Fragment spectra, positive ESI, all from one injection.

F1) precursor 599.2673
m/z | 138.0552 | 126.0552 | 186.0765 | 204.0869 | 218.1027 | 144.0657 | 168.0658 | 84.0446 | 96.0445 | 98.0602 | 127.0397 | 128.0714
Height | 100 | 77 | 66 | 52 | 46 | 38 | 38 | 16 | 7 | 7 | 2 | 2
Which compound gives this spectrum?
By mass alone: 168.0658 C8H10NO3+, 144.0657 C6H10NO3+, 138.0552 C7H8NO2+, 126.0552 C6H8NO2+, 98.0602 C5H8NO+, 96.0445 C5H6NO+, 84.0446 C4H6NO+. Possible markers: 84.0446 (glutamate or glutamine fragment). No formula scored well. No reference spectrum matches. Retention time: 1.0 min.

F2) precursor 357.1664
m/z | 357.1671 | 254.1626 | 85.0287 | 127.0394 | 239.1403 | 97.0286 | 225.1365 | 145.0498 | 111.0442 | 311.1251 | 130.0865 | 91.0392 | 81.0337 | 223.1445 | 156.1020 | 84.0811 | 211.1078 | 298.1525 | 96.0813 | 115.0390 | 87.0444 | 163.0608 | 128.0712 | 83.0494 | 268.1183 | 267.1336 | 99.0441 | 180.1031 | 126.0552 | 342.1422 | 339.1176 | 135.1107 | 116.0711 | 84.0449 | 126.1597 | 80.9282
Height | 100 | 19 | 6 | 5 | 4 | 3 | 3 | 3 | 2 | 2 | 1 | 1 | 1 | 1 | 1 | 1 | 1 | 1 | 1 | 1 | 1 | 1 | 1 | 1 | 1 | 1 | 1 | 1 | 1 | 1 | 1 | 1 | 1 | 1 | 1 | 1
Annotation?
By mass alone: 156.1020 C8H14NO2+, 130.0865 C6H12NO2+, 128.0712 C6H10NO2+, 127.0394 C6H7O3+, 115.0390 C5H7O3+, 111.0442 C6H7O2+, 97.0286 C5H5O2+, 96.0813 C6H10N+, 91.0392 C3H7O3+, 87.0444 C4H7O2+, 85.0287 C4H5O2+, 84.0811 C5H10N+, 83.0494 C5H7O+, 81.0337 C5H5O+. No formula scored well. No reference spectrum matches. Retention time: 0.8 min.

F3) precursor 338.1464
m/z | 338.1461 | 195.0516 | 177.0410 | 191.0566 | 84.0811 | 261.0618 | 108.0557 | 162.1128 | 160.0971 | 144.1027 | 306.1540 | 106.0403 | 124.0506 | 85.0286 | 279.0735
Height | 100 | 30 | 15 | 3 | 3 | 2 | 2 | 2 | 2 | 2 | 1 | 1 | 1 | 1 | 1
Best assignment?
By mass alone: 162.1128 C7H16NO3+, 160.0971 C7H14NO3+, 144.1027 C7H14NO2+, 108.0557 C5H6N3+, 84.0811 C5H10N+. No formula scored well. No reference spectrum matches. Retention time: 0.9 min.

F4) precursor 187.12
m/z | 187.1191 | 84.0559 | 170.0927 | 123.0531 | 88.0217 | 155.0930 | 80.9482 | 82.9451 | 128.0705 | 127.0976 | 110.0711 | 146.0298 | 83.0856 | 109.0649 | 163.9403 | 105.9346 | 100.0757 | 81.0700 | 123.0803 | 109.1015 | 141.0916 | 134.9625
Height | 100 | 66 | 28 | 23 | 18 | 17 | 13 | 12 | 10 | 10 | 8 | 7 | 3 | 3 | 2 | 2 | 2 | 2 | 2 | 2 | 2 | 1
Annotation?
By mass alone: 170.0927 C7H12N3O2+, 155.0930 C6H11N4O+, 128.0705 C6H10NO2+, 127.0976 C5H11N4+, 110.0711 C5H8N3+, 84.0559 C3H6N3+. No formula scored well. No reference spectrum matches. Retention time: 0.6 min.

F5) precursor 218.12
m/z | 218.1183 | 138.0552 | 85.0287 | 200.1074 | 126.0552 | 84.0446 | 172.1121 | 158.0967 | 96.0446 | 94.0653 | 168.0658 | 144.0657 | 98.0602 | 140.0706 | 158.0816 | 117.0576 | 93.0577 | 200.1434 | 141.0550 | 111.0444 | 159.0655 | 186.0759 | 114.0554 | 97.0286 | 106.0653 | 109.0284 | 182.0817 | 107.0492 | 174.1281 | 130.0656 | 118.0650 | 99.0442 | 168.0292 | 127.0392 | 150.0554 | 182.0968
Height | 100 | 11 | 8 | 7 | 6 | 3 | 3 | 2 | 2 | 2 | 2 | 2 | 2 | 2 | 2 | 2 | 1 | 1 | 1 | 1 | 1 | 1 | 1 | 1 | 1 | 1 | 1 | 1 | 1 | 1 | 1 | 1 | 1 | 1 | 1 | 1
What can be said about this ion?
By mass alone: 130.0656 C9H8N+, 114.0554 C5H8NO2+, 99.0442 C5H7O2+, 98.0602 C5H8NO+, 85.0287 C4H5O2+, 84.0446 C4H6NO+. Possible markers: 84.0446 (glutamate or glutamine fragment). No formula scored well. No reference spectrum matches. Retention time: 0.7 min.

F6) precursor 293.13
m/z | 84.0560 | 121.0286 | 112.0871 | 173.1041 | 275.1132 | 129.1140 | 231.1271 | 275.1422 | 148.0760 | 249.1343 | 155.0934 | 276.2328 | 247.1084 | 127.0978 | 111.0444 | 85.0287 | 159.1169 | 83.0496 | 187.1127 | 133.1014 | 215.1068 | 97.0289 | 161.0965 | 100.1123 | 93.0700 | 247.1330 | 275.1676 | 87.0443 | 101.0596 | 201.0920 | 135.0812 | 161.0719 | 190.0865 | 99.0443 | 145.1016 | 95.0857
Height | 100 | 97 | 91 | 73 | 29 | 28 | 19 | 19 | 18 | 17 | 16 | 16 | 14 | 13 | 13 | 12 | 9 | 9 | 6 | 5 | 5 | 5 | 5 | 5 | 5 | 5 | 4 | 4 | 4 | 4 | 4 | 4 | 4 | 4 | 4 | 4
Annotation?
By mass alone: 159.1169 C12H15+, 133.1014 C10H13+, 129.1140 C5H13N4+, 112.0871 C5H10N3+, 111.0444 C6H7O2+, 97.0289 C5H5O2+, 85.0287 C4H5O2+, 84.0560 C3H6N3+, 83.0496 C5H7O+. No formula scored well. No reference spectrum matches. Retention time: 1.2 min.

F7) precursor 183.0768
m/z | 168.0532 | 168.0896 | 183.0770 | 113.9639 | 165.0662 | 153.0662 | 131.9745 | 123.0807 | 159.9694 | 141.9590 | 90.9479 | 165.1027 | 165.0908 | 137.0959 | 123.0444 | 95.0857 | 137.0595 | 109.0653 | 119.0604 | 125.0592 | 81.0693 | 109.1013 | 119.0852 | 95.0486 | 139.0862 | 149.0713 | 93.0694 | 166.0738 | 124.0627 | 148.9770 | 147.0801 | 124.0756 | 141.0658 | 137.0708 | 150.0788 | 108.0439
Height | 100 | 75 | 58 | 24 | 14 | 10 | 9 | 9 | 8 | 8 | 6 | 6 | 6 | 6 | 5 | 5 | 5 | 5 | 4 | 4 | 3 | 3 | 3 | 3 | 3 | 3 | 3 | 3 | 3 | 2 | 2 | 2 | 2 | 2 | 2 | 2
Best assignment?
By mass alone: 153.0662 C7H9N2O2+, 123.0444 C7H7O2+. No formula scored well. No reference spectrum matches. Retention time: 1.0 min.

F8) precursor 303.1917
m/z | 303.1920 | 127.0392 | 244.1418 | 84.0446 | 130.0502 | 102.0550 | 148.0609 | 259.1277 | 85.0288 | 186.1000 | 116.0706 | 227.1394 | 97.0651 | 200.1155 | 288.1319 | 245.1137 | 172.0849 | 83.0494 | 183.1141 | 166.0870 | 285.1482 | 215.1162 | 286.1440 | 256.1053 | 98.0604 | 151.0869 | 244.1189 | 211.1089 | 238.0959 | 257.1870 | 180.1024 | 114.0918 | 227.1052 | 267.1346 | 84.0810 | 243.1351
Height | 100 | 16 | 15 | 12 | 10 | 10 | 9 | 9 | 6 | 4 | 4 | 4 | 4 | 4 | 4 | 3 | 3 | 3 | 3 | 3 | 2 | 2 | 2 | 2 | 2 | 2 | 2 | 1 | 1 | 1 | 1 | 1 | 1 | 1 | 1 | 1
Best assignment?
By mass alone: 148.0609 C5H10NO4+, 130.0502 C5H8NO3+, 127.0392 C6H7O3+, 116.0706 C5H10NO2+, 114.0918 C6H12NO+, 102.0550 C4H8NO2+, 98.0604 C5H8NO+, 97.0651 C6H9O+, 85.0288 C4H5O2+, 84.0810 C5H10N+, 84.0446 C4H6NO+, 83.0494 C5H7O+. Possible markers: 84.0446 (glutamate or glutamine fragment). No formula scored well. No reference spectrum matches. Retention time: 0.7 min.

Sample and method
Source given for the study: environmental samples
Acquired on: Q Exactive
Study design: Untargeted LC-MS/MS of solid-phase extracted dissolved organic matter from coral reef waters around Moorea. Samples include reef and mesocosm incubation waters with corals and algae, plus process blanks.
Extract: solid-phase extraction (PPL)
Material: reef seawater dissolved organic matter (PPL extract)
Setting: coral reef, Moorea
Dataset: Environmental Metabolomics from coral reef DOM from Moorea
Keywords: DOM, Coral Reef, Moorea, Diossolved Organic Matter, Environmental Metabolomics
